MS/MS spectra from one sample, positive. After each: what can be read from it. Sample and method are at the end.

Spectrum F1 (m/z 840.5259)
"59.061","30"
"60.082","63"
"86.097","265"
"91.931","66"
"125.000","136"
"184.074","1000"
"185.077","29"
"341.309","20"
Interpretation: Small ions: 86.097 C5H12N+, 60.082 C3H10N+. Observed at 9.8 min.

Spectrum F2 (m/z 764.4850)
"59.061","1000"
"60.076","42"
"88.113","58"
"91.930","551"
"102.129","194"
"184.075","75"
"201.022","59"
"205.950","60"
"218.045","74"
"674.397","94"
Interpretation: Small ions: 102.129 C6H16N+, 88.113 C5H14N+, 59.061 C2H7N2+. Observed at 9.6 min.

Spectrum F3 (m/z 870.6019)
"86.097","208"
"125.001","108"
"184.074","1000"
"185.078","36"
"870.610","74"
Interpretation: Best ion formula, uncertain: C51H85NO8P+. A better scan would help confirm this. Observed at 10.1 min.
Peak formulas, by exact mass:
86.097: C5H12N+
125.001: C2H6O4P+
870.610: C51H85NO8P+ precursor

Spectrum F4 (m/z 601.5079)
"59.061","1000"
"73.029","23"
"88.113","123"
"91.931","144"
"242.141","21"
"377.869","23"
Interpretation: Small ions: 88.113 C5H14N+, 59.061 C2H7N2+. Formula candidates: C34H70N2O4P+ (score 0.12, explains 69%). Observed at 7.0 min.

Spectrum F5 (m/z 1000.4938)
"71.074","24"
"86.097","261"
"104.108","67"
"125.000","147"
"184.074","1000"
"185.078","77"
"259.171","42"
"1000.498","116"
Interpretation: Small ions: 104.108 C5H14NO+, 86.097 C5H12N+. Observed at 10.4 min.

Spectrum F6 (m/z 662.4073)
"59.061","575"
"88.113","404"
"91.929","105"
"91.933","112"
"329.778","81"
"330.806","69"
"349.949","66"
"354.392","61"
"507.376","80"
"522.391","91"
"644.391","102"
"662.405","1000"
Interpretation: Small ions: 88.113 C5H14N+, 59.061 C2H7N2+. Observed at 8.0 min.

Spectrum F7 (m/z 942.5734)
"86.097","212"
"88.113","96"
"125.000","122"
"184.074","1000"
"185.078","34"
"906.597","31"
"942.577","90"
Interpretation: Small ions: 88.113 C5H14N+, 86.097 C5H12N+. Observed at 11.2 min.

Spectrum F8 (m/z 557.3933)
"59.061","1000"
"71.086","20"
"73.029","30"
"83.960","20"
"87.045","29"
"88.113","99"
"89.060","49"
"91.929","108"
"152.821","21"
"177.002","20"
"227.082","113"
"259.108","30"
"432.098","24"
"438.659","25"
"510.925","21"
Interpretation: Small ions: 88.113 C5H14N+, 59.061 C2H7N2+. Formula candidates: C33H53N2O5+ (score 0.12, explains 65%). Observed at 7.8 min.

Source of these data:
Organism or sample type: Homo sapiens
Instrument: Q-Exactive
Preparation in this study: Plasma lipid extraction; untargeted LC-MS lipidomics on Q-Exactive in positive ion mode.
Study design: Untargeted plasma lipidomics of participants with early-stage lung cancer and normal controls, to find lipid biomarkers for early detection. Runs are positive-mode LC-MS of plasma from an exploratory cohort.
Method: positive mode LC-MS, Q-Exactive
Material: plasma
Clinical group: normal control
Project: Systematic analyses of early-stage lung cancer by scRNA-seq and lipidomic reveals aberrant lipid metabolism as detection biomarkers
